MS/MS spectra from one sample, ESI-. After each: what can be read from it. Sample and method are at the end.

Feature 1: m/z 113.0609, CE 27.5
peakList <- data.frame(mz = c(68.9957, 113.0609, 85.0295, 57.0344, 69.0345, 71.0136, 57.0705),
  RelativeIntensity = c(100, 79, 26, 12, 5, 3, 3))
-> Ion formula C6H9O2-; adduct and structure open.

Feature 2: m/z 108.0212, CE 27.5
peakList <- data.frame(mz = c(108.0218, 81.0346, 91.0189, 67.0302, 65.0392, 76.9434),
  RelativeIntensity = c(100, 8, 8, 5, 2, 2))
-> Unassigned.

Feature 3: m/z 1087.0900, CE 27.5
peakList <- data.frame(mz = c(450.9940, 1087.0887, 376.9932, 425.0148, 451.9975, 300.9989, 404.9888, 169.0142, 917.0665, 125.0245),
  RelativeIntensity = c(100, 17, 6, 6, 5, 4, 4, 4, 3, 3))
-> Likely formula C48H32O30 ([M-H]-, ion C48H31O30-). Class: Tannins. Confidence 0.85.

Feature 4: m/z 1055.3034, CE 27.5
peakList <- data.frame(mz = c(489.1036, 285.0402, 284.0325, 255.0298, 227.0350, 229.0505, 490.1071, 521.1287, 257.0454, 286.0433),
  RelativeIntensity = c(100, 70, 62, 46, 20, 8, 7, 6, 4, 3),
  label = c("C23H21O12-", "C15H9O6-", "C15H8O6-•", NA, "C13H7O4-", "C13H9O4-", NA, NA, "C14H9O5-", NA))
-> Tentative composition C50H55O25-. Class: Flavonoids. Confidence 0.61.

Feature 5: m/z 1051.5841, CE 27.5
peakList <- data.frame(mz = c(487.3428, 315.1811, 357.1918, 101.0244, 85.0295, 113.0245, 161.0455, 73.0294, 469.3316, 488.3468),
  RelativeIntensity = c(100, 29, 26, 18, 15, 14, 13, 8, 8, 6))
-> Fragments with one fitting formula: 113.0245 C5H5O3-, 101.0244 C4H5O3-, 85.0295 C4H5O2-, 73.0294 C3H5O2-.

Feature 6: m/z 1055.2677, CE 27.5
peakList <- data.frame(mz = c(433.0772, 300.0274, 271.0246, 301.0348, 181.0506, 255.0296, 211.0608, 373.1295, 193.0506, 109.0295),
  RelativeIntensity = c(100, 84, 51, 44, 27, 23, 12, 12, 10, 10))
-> Fragments with one fitting formula: 109.0295 C6H5O2-.

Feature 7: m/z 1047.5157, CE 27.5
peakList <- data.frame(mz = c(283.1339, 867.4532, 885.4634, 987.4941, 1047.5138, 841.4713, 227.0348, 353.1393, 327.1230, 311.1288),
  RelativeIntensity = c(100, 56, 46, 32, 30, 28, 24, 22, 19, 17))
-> Neutral losses: C2H4O2 to 987.4941, C6H10O5 to 885.4634, C6H12O6 to 867.4532.

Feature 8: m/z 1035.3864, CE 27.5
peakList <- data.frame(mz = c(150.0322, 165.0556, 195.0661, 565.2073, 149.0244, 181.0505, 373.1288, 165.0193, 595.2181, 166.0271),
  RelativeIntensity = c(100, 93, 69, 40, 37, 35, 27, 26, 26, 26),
  label = c("C8H6O3-•", "C9H9O3-", "C10H11O4-", NA, "C8H5O3-", "C9H9O4-", "C20H21O7-", "C8H5O4-", "C32H35O11-", "C8H6O4-•"))
-> Likely formula C52H62O19 ([M+HCOO]-, ion C53H63O21-). Confidence 0.79.

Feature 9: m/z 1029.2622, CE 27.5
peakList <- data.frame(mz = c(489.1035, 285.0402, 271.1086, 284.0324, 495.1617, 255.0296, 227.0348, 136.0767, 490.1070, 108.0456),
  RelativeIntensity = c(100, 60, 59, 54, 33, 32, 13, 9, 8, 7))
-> Fragments with one fitting formula: 136.0767 C8H10NO-, 108.0456 C6H6NO-.

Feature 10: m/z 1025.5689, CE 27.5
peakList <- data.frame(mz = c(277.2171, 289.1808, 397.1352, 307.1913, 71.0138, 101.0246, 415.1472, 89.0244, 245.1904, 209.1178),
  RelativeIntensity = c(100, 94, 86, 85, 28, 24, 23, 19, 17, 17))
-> Fragments with one fitting formula: 101.0246 C4H5O3-, 89.0244 C3H5O3-, 71.0138 C3H3O2-.

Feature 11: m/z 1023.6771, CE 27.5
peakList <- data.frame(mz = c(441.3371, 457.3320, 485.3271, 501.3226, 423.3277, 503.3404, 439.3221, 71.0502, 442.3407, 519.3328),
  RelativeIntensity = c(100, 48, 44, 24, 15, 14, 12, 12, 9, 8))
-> Fragments with one fitting formula: 71.0502 C4H7O-.

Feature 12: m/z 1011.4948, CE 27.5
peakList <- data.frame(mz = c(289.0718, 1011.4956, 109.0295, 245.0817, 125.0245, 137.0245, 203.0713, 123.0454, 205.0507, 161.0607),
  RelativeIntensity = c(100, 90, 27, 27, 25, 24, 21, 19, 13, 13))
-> Fragments with one fitting formula: 125.0245 C6H5O3-, 123.0454 C7H7O2-, 109.0295 C6H5O2-.

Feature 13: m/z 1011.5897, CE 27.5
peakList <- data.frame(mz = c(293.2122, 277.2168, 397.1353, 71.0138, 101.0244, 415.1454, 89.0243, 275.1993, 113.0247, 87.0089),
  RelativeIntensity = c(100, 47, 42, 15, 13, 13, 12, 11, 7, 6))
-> Fragments with one fitting formula: 113.0247 C5H5O3-, 101.0244 C4H5O3-, 89.0243 C3H5O3-, 87.0089 C3H3O3-, 71.0138 C3H3O2-.

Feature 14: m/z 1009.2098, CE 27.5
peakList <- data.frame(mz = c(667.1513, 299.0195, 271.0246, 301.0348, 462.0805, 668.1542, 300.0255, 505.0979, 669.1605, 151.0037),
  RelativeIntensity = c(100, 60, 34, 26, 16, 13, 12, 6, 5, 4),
  label = c("C29H31O18-", NA, NA, NA, "C21H18O12-•", NA, NA, "C23H21O13-", NA, NA))
-> Likely formula C42H44O26 ([M+HCOO]-, ion C43H45O28-). Class: Flavonoids. Confidence 0.81.

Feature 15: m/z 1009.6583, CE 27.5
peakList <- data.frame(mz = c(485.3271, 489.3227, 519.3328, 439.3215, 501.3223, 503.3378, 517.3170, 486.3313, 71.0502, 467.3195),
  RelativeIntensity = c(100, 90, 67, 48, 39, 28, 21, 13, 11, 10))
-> Fragments with one fitting formula: 71.0502 C4H7O-.

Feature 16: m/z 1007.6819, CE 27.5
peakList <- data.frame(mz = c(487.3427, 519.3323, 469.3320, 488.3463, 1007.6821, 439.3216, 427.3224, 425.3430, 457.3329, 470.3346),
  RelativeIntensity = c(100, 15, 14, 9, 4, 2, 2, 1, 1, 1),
  label = c("C30H47O5-", "C30H47O7-", "C30H45O4-", NA, "C60H95O12- precursor", NA, NA, NA, NA, NA))
-> Tentative composition C60H95O12-. Confidence 0.70.

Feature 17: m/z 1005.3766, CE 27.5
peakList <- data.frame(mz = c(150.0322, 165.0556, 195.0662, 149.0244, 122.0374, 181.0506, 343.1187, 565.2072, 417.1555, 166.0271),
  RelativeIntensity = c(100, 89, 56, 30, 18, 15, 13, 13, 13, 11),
  label = c("C8H6O3-•", "C9H9O3-", "C10H11O4-", "C8H5O3-", "C7H6O2-•", "C9H9O4-", "C19H19O6-", "C31H33O10-", "C22H25O8-", "C8H6O4-•"))
-> Likely formula C52H62O20 ([M-H]-, ion C52H61O20-). Class: Furanoid lignans. Confidence 0.87.
Structure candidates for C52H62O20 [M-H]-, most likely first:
COc1cc(C(O)C(CO)Oc2ccc(C(O)C(CO)Oc3c(OC)cc(C4OCC5C(c6cc(OC)c(OC(CO)C(O)c7ccc(O)c(OC)c7)c(OC)c6)OCC45)cc3OC)cc2OC)ccc1O: 0.49
none of these: 0.51

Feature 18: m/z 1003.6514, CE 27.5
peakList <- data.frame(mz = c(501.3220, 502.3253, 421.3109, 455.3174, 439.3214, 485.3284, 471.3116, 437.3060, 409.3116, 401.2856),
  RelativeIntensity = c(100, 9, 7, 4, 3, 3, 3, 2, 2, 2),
  label = c("C30H45O6-", NA, "C29H41O2-", NA, NA, NA, NA, NA, NA, NA))
-> Tentative composition C60H91O12-. Confidence 0.80.

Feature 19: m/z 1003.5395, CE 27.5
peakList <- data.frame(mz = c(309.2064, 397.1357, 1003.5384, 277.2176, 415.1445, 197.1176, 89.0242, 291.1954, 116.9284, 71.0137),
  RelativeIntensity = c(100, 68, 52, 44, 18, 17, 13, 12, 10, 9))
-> Fragments with one fitting formula: 89.0242 C3H5O3-, 71.0137 C3H3O2-.

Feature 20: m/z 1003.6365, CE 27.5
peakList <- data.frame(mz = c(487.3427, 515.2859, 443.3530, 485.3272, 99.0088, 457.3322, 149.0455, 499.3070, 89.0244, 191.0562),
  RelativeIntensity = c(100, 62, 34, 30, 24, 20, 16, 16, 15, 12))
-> Fragments with one fitting formula: 99.0088 C4H3O3-, 89.0244 C3H5O3-.

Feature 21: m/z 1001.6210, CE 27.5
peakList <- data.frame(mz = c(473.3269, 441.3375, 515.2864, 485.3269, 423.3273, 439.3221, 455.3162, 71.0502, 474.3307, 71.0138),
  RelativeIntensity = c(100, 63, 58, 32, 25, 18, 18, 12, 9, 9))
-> Fragments with one fitting formula: 71.0502 C4H7O-, 71.0138 C3H3O2-.

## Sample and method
Source given for the study: Rosa multiflora
Mass spectrometer: Q Exactive
Data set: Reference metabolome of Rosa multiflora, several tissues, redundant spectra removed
